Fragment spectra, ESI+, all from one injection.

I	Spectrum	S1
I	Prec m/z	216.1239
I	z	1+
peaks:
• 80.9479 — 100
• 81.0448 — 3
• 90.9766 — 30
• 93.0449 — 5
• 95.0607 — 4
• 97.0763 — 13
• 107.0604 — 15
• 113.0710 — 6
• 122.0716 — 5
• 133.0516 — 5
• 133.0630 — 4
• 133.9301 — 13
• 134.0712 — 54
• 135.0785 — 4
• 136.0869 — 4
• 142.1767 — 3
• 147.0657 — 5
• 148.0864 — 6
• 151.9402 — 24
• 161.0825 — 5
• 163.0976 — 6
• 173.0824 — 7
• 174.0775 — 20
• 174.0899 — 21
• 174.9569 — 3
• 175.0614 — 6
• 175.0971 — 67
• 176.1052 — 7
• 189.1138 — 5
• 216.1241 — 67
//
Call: The ion is C11H14N5+. RT = 8.6 min.
Assigned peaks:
- 93.0449 = C5H5N2+
- 97.0763 = C5H9N2+
- 107.0604 = C6H7N2+
- 122.0716 = C6H8N3+
- 133.0516 = C6H5N4+
- 134.0712 = C7H8N3+
- 136.0869 = C7H10N3+
- 147.0657 = C7H7N4+
- 148.0864 = C8H10N3+
- 161.0825 = C8H9N4+
- 163.0976 = C8H11N4+
- 173.0824 = C9H9N4+
- 174.0775 = C8H8N5+
- 174.0899 = C9H10N4+•
- 175.0971 = C9H11N4+
- 189.1138 = C10H13N4+
- 216.1241 = C11H14N5+ precursor

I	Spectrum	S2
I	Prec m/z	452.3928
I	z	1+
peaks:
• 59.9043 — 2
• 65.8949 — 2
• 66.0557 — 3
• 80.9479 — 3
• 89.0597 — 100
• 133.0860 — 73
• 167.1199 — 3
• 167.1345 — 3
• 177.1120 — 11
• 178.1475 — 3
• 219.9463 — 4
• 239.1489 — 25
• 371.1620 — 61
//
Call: Tentatively CCCCCCCCCCCCCCOCCOCCOCCOCCOCCO or a related isomer (C24H50O6, [M+NH4]+). Class: Organooxygen compounds. RT = 8.8 min.
Assigned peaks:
- 239.1489 = C10H23O6+
Chance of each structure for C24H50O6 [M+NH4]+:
- CCCCCCCCCCCCCCOCCOCCOCCOCCOCCO (0.67)
- other (0.33)

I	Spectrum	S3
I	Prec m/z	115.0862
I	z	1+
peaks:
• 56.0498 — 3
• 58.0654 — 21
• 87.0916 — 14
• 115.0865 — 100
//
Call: Tentatively 1,3-Dimethyl-2-imidazolidinone, CN1CCN(C)C1=O (C5H10N2O, [M+H]+). RT = 9.1 min.
Assigned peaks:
- 56.0498 = C3H6N+
- 58.0654 = C3H8N+
- 87.0916 = C4H11N2+
- 115.0865 = C5H11N2O+ precursor
Chance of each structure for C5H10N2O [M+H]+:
- 1,3-Dimethyl-2-imidazolidinone, CN1CCN(C)C1=O (0.68)
- 1-methylpiperazin-2-one, CN1CCNCC1=O (0.07)
- other (0.25)

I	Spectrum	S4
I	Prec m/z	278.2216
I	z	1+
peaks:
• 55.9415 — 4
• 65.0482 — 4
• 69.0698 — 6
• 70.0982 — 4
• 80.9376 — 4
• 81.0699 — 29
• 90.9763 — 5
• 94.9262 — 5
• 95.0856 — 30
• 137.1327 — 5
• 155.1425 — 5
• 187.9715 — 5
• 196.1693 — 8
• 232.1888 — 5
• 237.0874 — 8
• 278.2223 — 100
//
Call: Tentative composition C16H28N3O+. RT = 8.9 min.
Assigned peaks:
- 69.0698 = C5H9+
- 81.0699 = C6H9+
- 95.0856 = C7H11+
- 137.1327 = C10H17+
- 155.1425 = C10H19O+
- 196.1693 = C12H22NO+
- 278.2223 = C16H28N3O+ precursor

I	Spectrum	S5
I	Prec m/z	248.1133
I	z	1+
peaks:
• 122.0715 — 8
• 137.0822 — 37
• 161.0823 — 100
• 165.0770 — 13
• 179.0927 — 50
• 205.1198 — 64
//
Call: Tentative composition C11H14N5O2+. RT = 8.9 min.
Assigned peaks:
- 122.0715 = C6H8N3+
- 137.0822 = C6H9N4+
- 161.0823 = C8H9N4+
- 165.0770 = C7H9N4O+
- 179.0927 = C8H11N4O+

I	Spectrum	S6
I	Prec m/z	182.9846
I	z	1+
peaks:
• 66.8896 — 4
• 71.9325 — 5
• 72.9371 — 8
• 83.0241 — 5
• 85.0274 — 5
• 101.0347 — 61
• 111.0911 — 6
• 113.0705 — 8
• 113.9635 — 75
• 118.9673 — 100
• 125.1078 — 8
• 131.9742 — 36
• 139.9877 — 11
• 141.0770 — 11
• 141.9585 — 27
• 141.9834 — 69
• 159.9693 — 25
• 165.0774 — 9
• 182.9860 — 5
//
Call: Likely inorganic or metal-containing ion. RT = 9.1 min

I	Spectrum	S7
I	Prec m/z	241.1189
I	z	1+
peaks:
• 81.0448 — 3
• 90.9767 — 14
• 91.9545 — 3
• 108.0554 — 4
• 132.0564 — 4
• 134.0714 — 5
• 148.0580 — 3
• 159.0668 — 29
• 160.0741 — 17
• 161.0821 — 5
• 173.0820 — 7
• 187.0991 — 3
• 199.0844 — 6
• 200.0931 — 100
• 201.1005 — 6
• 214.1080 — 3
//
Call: Tentative composition C12H13N6+. RT = 9.1 min.
Assigned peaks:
- 134.0714 = C7H8N3+
- 159.0668 = C8H7N4+
- 160.0741 = C8H8N4+•
- 161.0821 = C8H9N4+
- 173.0820 = C9H9N4+
- 200.0931 = C10H10N5+

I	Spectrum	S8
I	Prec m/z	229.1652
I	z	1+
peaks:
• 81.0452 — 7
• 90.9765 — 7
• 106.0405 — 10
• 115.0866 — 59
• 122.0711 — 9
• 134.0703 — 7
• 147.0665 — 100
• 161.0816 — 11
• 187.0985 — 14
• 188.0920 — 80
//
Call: The ion is C10H21N4O2+. A better scan would help confirm this. Much of the strong signal is not assigned to this ion. RT = 9.0 min

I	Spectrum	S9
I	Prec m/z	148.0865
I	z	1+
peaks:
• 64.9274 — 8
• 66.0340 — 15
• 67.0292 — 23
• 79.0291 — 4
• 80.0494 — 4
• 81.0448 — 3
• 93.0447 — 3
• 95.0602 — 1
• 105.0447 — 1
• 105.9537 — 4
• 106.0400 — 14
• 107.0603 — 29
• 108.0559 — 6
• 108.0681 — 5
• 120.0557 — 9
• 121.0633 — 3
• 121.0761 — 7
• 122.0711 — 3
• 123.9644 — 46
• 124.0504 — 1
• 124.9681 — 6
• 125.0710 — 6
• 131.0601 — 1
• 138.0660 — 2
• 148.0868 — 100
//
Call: The ion is C8H10N3+. RT = 9.0 min.
Assigned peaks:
- 66.0340 = C4H4N+
- 67.0292 = C3H3N2+
- 79.0291 = C4H3N2+
- 80.0494 = C5H6N+
- 81.0448 = C4H5N2+
- 93.0447 = C5H5N2+
- 106.0400 = C5H4N3+
- 107.0603 = C6H7N2+
- 108.0559 = C5H6N3+
- 108.0681 = C6H8N2+•
- 120.0557 = C6H6N3+
- 121.0761 = C7H9N2+
- 122.0711 = C6H8N3+
- 148.0868 = C8H10N3+ precursor

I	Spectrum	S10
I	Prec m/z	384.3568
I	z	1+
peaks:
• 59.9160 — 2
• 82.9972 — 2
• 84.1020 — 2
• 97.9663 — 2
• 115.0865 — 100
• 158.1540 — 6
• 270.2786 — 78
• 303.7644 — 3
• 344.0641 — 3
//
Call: Ranked ion formulas (unconfirmed): C22H46N3O2+, score 0.76. Top candidate: [M+H]+ of C22H45N3O2. If C22H46N3O2+: assigned ions: 270.2786 C17H36NO+, 158.1540 C9H20NO+, 115.0865 C5H11N2O+. RT = 8.7 min

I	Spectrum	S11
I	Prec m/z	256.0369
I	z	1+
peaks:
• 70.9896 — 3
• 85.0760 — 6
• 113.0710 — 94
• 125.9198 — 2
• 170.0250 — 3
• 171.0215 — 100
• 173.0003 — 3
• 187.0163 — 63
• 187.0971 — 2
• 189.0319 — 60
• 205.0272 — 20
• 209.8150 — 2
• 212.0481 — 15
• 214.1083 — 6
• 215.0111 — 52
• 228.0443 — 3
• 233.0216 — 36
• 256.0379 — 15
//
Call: Losses from the precursor: CO2 to 212.0481. By mass alone: 113.0710 C5H9N2O+. RT = 8.7 min

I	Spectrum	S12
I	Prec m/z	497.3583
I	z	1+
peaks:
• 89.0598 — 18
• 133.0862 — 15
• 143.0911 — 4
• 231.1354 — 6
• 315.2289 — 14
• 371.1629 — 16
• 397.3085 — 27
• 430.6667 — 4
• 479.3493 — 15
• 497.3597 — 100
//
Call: Ion C30H50NaO4+, likely [M+Na]+ of C30H50O4; structure open. RT = 8.9 min.
Assigned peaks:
- 231.1354 = C13H20NaO2+
- 315.2289 = C19H32NaO2+
- 479.3493 = C30H48NaO3+
- 497.3597 = C30H50NaO4+ precursor

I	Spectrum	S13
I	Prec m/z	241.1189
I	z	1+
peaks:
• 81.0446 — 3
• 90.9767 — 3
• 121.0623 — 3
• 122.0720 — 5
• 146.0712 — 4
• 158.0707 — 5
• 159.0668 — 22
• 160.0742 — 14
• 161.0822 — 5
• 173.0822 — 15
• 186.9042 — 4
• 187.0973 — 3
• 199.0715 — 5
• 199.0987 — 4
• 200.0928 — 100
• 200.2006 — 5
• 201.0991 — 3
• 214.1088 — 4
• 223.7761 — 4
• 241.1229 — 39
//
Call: Tentative composition C12H13N6+. RT = 8.6 min.
Assigned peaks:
- 122.0720 = C6H8N3+
- 158.0707 = C9H8N3+
- 159.0668 = C8H7N4+
- 160.0742 = C8H8N4+•
- 161.0822 = C8H9N4+
- 173.0822 = C9H9N4+
- 200.0928 = C10H10N5+
- 214.1088 = C11H12N5+

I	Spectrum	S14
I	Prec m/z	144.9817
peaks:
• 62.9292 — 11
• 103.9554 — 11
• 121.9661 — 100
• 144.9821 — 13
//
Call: Likely inorganic or metal-containing ion. RT = 8.6 min

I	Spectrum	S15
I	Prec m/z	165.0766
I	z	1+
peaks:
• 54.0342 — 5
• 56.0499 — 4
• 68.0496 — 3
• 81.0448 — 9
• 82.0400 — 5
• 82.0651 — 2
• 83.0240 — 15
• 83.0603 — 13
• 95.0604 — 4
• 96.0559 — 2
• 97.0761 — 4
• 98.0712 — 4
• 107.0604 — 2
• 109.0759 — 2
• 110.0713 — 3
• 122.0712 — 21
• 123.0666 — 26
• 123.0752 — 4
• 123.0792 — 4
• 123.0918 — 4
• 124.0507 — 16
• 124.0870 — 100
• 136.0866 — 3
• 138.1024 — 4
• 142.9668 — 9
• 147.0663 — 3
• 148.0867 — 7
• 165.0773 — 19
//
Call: Tentative composition C7H9N4O+. RT = 8.8 min

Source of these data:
Species: Ceratotherium simum
Acquired on: Q Exactive
This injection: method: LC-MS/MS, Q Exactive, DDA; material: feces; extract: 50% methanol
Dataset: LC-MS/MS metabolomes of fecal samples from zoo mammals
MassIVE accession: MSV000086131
